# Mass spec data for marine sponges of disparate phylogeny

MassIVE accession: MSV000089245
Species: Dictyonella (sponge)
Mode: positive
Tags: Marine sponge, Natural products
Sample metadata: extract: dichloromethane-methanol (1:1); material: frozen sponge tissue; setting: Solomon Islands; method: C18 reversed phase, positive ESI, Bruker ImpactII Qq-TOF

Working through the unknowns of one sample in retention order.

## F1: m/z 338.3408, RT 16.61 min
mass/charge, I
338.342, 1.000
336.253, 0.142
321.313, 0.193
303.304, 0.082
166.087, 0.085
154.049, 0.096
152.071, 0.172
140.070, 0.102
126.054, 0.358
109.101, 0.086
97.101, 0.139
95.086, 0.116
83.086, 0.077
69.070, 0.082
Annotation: The ion is C22H44NO+.

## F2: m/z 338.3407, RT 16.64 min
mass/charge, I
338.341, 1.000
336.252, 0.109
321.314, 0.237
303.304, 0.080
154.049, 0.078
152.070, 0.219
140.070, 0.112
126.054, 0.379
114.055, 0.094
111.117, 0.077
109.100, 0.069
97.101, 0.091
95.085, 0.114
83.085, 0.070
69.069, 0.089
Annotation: The ion is C22H44NO+.

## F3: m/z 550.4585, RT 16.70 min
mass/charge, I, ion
550.459, 0.854, C30H65NO5P+ precursor
459.363, 0.031, 
205.159, 0.024, 
185.076, 0.033, 
184.073, 0.716, 
166.063, 0.031, 
145.100, 0.017, 
135.116, 0.016, 
135.080, 0.017, 
133.101, 0.018, 
124.999, 0.270, C2H6O4P+
121.100, 0.024, 
119.085, 0.025, 
105.110, 0.045, 
104.107, 1.000, C5H14NO+
98.984, 0.016, 
95.085, 0.024, 
86.096, 0.166, C5H12N+
Annotation: C30H65NO5P+; most likely C30H64NO5P as [M+H]+. No structure assigned. (p = 0.81).
Ranked candidates for C30H64NO5P [M+H]+: CCCCCCCCCCCCCCCCCCCCCCC(CO)COP(=O)([O-])OCC[N+](C)(C)C (in silico) (9%); CCCCCCCCCCCCCCCCCCCCCCC(COP(=O)([O-])OCC[N+](C)(C)C)OC (in silico) (6%); other (85%)

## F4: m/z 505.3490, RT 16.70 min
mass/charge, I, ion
505.350, 1.000, C28H50NaO6+ precursor
250.112, 0.051, 
249.109, 0.390, C12H18NaO4+
169.086, 0.040, C9H13O3+
111.080, 0.058, C7H11O+
Annotation: Best ion formula, uncertain: C28H50NaO6+. (p = 0.55)

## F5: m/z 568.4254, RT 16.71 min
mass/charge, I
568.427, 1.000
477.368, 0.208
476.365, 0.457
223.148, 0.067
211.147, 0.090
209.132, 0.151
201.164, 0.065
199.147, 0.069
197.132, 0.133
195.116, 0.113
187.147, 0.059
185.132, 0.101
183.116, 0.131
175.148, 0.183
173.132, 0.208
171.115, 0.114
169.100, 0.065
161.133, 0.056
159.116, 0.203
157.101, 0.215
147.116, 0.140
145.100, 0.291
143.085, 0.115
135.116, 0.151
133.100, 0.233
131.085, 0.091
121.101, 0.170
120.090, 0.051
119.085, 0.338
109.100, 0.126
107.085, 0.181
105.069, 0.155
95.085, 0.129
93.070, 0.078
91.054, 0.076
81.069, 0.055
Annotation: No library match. Formula: undetermined. Fragments with one fitting formula: 173.132 C13H17+, 171.115 C13H15+, 169.100 C13H13+, 161.133 C12H17+, 159.116 C12H15+, 157.101 C12H13+, 147.116 C11H15+, 145.100 C11H13+, 143.085 C11H11+, 135.116 C10H15+, 133.100 C10H13+, 131.085 C10H11+, 121.101 C9H13+, 119.085 C9H11+, 109.100 C8H13+, 107.085 C8H11+, 105.069 C8H9+, 95.085 C7H11+, 93.070 C7H9+, 91.054 C7H7+, 81.069 C6H9+.

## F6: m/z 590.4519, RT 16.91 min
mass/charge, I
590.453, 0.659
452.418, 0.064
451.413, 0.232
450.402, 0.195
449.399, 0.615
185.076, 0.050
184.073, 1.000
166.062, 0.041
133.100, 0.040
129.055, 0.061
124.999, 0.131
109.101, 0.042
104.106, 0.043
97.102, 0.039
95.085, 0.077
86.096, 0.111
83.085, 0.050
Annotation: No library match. Formula: undetermined. Fragments with one fitting formula: 129.055 C6H9O3+, 95.085 C7H11+, 86.096 C5H12N+, 83.085 C6H11+.

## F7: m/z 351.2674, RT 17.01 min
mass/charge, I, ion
351.267, 0.394, C25H35O+ precursor
209.133, 0.206, C16H17+
177.163, 0.183, C13H21+
171.116, 0.185, C13H15+
161.095, 0.354, C11H13O+
159.115, 0.152, 
157.100, 0.252, C12H13+
152.070, 0.515, 
147.117, 0.196, C11H15+
145.101, 0.312, C11H13+
143.085, 0.139, C11H11+
142.077, 0.143, C11H10+•
140.070, 0.243, 
133.101, 0.256, C10H13+
131.084, 0.193, C10H11+
126.055, 1.000, 
121.100, 0.389, C9H13+
119.085, 0.659, C9H11+
114.055, 0.184, 
109.100, 0.255, C8H13+
107.085, 0.279, C8H11+
105.070, 0.441, C8H9+
95.085, 0.274, C7H11+
93.070, 0.333, C7H9+
91.054, 0.300, C7H7+
81.070, 0.176, C6H9+
Annotation: Best ion formula, uncertain: C25H35O+. (p = 0.90)

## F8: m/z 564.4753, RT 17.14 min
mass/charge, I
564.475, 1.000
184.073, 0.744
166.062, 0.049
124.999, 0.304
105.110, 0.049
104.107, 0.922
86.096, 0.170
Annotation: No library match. Tentative formulas, best first: C31H67NO5P+, score 0.27. Fragments with one fitting formula: 104.107 C5H14NO+, 86.096 C5H12N+.

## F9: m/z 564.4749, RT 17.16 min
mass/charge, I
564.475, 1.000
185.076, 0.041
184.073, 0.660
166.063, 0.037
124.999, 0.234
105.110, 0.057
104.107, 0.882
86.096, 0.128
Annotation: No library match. Tentative formulas, best first: C31H67NO5P+, score 0.89. The first would be C31H66NO5P as [M+H]+. Assuming C31H67NO5P+: fragments: 166.063 C5H13NO3P+, 124.999 C2H6O4P+, 104.107 C5H14NO+, 86.096 C5H12N+.

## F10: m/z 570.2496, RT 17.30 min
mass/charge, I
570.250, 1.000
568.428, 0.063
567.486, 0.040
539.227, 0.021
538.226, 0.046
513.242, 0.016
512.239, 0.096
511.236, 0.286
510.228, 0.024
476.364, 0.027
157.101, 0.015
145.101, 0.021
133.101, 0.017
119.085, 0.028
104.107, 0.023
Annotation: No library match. Tentative formulas, best first: C34H36NO7+, score 0.17. Fragments with one fitting formula: 157.101 C12H13+, 145.101 C11H13+, 133.101 C10H13+, 119.085 C9H11+, 104.107 C5H14NO+.

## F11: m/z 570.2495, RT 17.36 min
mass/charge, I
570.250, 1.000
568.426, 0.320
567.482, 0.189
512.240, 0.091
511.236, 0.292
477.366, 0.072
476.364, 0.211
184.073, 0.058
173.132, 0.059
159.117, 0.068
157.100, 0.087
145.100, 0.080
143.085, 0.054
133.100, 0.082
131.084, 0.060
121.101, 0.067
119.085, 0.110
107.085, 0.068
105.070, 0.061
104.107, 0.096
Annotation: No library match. Formula: undetermined. Fragments with one fitting formula: 173.132 C13H17+, 159.117 C12H15+, 157.100 C12H13+, 145.100 C11H13+, 143.085 C11H11+, 133.100 C10H13+, 121.101 C9H13+, 119.085 C9H11+, 107.085 C8H11+, 105.070 C8H9+, 104.107 C5H14NO+.

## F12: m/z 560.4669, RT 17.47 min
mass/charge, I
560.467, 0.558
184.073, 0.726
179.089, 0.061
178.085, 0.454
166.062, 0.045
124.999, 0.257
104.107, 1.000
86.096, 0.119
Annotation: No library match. Formula: undetermined. Fragments with one fitting formula: 104.107 C5H14NO+, 86.096 C5H12N+.

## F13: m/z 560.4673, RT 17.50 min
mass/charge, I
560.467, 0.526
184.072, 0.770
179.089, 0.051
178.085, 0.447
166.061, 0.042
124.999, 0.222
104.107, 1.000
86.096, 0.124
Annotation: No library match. Formula: undetermined. Fragments with one fitting formula: 104.107 C5H14NO+, 86.096 C5H12N+.

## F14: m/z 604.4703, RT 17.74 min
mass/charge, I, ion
604.470, 0.634, C33H67NO6P+ precursor
463.416, 0.046, C30H55O3+
185.076, 0.056, 
184.073, 1.000, 
124.999, 0.091, C2H6O4P+
97.100, 0.037, 
86.096, 0.113, C5H12N+
Annotation: C33H67NO6P+; most likely C33H66NO6P as [M+H]+. No structure assigned. (p = 0.72)

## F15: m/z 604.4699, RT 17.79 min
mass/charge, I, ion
604.469, 0.644, C33H67NO6P+ precursor
463.415, 0.029, 
185.076, 0.052, 
184.073, 1.000, 
166.062, 0.027, 
124.998, 0.117, C2H6O4P+
97.101, 0.027, 
86.096, 0.109, C5H12N+
Annotation: Best ion formula, uncertain: C33H67NO6P+. (p = 0.72)
